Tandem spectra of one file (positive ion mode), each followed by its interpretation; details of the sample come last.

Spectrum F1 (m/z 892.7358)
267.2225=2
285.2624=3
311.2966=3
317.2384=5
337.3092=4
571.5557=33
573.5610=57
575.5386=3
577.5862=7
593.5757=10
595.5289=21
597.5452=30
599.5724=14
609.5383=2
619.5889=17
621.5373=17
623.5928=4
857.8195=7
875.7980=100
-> Best ion formula, uncertain: C57H98NO6+. Elutes at 26.1 min.

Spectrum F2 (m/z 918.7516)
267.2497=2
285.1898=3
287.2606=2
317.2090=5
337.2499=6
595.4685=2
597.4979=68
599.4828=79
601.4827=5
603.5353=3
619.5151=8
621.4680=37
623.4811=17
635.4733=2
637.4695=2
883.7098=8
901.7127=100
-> Best ion formula, uncertain: C59H100NO6+. This scan alone may not settle the call. Elutes at 26.2 min.

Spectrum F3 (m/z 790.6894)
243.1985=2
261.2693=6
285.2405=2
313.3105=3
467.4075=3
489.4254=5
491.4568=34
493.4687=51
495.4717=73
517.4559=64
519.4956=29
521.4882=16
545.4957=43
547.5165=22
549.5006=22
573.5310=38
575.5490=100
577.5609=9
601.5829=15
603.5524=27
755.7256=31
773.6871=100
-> Best ion formula, uncertain: C49H92NO6+. Elutes at 26.2 min.

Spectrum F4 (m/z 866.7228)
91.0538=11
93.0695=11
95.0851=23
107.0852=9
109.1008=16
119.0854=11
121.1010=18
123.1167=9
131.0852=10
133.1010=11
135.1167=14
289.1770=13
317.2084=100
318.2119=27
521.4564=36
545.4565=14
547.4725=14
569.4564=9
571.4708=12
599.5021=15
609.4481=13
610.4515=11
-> Composition C55H96NO6+; not identified further. Estimated probability 0.96. Elutes at 26.2 min.
Peak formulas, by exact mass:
- 91.0538: C7H7+
- 93.0695: C7H9+
- 95.0851: C7H11+
- 107.0852: C8H11+
- 109.1008: C8H13+
- 119.0854: C9H11+
- 121.1010: C9H13+
- 123.1167: C9H15+
- 131.0852: C10H11+
- 133.1010: C10H13+
- 135.1167: C10H15+
- 521.4564: C33H61O4+
- 545.4565: C35H61O4+
- 547.4725: C35H63O4+
- 569.4564: C37H61O4+
- 571.4708: C37H63O4+
- 599.5021: C39H67O4+
- 609.4481: C39H61O5+

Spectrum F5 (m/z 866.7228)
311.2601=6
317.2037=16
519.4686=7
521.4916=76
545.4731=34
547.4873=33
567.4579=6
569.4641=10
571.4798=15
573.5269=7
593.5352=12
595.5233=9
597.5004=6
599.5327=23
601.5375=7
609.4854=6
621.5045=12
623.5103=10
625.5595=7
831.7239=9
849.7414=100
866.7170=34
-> Composition C55H96NO6+; not identified further. This scan alone may not settle the call. Elutes at 26.2 min.

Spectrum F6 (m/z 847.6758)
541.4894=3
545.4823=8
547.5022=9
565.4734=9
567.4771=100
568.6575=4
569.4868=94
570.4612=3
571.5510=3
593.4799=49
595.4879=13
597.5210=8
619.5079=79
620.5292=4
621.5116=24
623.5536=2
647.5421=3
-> Likely formula C53H92O6 ([M+Na]+, ion C53H92NaO6+). Class: Glycerolipids. This scan alone may not settle the call. Estimated probability 0.91. Elutes at 26.3 min.
Peak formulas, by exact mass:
- 567.4771: C38H63O3+
- 569.4868: C36H66NaO3+
- 595.4879: C34H68NaO6+
- 619.5079: C42H67O3+

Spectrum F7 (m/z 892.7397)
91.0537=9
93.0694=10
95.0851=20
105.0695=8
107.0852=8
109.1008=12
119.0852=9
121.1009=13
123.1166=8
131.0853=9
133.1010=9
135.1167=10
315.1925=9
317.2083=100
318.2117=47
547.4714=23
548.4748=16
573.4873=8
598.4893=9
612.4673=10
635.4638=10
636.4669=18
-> Composition C57H98NO6+; not identified further. Elutes at 26.3 min.

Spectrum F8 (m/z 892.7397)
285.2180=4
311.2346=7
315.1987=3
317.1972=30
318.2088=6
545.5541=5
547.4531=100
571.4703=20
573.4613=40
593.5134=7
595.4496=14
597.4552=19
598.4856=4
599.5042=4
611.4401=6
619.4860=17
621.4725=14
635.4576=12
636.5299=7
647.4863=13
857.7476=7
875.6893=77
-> Best ion formula, uncertain: C57H98NO6+. This scan alone may not settle the call. Elutes at 26.3 min.

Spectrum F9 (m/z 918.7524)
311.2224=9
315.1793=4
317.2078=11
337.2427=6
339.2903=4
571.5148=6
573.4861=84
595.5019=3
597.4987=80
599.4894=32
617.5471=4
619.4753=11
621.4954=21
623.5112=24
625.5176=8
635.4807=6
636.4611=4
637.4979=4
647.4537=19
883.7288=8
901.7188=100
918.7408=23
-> Composition C59H100NO6+; not identified further. Elutes at 26.4 min.

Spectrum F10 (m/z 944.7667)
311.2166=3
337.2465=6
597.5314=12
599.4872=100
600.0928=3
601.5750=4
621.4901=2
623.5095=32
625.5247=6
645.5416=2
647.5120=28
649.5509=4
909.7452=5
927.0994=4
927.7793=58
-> Best ion formula, uncertain: C61H102NO6+. This scan alone may not settle the call. Estimated probability 0.79. Elutes at 26.4 min.
Peak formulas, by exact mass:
- 599.4872: C38H65NO4+•
- 601.5750: C37H77O5+
- 623.5095: C37H69NO6+•
- 647.5120: C39H69NO6+•

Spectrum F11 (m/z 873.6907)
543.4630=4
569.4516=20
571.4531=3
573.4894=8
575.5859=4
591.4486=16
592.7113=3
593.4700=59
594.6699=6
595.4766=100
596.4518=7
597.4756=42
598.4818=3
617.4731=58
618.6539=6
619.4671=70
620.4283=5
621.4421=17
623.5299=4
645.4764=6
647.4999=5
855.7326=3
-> Composition C55H94NaO6+; not identified further. This scan alone may not settle the call. Elutes at 26.5 min.

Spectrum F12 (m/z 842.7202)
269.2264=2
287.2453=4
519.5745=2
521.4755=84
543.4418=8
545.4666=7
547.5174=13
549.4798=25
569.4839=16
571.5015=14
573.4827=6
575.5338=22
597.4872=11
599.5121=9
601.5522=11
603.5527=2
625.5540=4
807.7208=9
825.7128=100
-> Best ion formula, uncertain: C53H96NO6+. Elutes at 26.5 min.

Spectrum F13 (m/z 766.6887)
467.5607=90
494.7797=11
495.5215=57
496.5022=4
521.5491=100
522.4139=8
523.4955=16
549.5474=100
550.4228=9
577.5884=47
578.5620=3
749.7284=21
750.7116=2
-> Composition C47H92NO6+; not identified further. This scan alone may not settle the call. Elutes at 26.5 min.

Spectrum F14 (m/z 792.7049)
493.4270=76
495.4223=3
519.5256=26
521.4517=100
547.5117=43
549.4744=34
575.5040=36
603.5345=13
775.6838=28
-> Composition C49H94NO6+; not identified further. Elutes at 26.5 min.

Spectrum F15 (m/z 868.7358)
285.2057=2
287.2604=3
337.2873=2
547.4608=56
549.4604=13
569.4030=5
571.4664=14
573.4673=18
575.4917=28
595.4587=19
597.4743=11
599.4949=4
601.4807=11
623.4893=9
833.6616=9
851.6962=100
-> Composition C55H98NO6+; not identified further. Elutes at 26.6 min.

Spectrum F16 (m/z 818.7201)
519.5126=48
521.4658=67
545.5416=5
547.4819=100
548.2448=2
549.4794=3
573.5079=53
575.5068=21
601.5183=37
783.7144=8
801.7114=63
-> Composition C51H96NO6+; not identified further. Elutes at 26.6 min.

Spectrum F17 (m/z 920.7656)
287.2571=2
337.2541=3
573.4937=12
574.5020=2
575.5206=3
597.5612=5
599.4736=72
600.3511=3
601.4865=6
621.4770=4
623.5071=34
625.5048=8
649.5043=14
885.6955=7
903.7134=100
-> Composition C59H102NO6+; not identified further. This scan alone may not settle the call. Some main peaks are unassigned, so the spectrum may be mixed. Elutes at 26.6 min.

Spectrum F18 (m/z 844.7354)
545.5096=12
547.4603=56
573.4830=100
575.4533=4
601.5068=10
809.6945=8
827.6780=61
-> Composition C53H98NO6+; not identified further. Elutes at 26.6 min.

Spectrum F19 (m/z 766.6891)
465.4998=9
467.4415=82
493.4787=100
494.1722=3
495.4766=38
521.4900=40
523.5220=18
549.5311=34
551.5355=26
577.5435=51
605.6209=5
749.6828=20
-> Composition C47H92NO6+; not identified further. This scan alone may not settle the call. Elutes at 26.6 min.

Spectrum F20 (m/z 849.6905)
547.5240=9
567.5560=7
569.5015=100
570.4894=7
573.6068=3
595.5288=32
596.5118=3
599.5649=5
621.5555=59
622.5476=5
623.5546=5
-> Composition C53H94NaO6+; not identified further. This scan alone may not settle the call. Elutes at 26.7 min.

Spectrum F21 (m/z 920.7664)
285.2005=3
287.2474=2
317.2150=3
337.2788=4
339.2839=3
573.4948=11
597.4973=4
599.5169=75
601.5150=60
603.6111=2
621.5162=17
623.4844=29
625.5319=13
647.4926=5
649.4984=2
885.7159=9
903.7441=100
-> Best ion formula, uncertain: C59H102NO6+. Elutes at 26.7 min.
Peak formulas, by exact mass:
- 599.5169: C43H67O+
- 903.7441: C59H99O6+ loss of NH3

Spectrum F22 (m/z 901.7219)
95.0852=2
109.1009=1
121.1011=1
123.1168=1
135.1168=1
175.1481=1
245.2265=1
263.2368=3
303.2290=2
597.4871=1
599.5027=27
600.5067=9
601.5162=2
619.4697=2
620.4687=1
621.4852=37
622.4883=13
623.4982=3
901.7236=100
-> Best ion formula, uncertain: C57H98NaO6+. Elutes at 26.8 min.
Peak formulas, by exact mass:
- 95.0852: C7H11+
- 263.2368: C18H31O+
- 303.2290: C18H32NaO2+
- 599.5027: C39H67O4+
- 623.4982: C39H68NaO4+
- 901.7236: precursor

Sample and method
Instrument: LTQ Velos ETD
Run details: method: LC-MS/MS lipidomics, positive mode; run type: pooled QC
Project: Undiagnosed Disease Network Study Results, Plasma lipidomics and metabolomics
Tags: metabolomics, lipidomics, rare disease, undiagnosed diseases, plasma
